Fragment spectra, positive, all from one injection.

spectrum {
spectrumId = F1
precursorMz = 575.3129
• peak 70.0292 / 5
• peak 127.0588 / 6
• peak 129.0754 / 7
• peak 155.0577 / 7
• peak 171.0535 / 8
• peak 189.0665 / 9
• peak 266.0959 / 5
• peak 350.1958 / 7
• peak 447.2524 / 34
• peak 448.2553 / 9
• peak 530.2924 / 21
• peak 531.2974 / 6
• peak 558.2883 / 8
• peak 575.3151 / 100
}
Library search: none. Formula: undetermined. RT 9.7 min.

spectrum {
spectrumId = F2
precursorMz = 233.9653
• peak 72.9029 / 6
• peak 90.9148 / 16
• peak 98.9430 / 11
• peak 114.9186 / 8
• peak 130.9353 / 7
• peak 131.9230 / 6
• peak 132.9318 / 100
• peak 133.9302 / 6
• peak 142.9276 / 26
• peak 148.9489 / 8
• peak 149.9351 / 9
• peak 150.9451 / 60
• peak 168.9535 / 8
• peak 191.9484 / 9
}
Likely inorganic or metal-containing ion. Confidence 0.80. RT 1.1 min.

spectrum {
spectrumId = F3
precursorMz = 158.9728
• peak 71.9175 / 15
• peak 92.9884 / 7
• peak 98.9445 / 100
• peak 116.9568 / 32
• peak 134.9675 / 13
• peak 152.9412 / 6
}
Likely inorganic or metal-containing ion. Confidence 0.80. RT 6.6 min.

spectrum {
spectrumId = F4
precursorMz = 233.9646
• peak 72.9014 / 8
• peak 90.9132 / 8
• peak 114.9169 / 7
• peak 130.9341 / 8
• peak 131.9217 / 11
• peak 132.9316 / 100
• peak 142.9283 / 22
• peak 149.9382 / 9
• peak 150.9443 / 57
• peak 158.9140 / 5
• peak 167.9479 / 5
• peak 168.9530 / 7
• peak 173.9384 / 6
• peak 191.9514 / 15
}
Likely inorganic or metal-containing ion. Confidence 0.80. RT 2.5 min.

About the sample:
Study organism: Skin microbe isolates
Instrument: impact HD
Preparation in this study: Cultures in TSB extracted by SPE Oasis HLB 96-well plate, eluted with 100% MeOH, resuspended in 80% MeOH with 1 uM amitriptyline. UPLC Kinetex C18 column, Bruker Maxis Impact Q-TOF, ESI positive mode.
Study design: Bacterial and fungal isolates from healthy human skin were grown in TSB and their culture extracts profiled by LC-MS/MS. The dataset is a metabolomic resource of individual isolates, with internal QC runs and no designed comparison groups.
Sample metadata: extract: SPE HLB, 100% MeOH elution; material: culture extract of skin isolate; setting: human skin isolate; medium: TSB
Study: Human Skin Microbiome Isolates
Keywords: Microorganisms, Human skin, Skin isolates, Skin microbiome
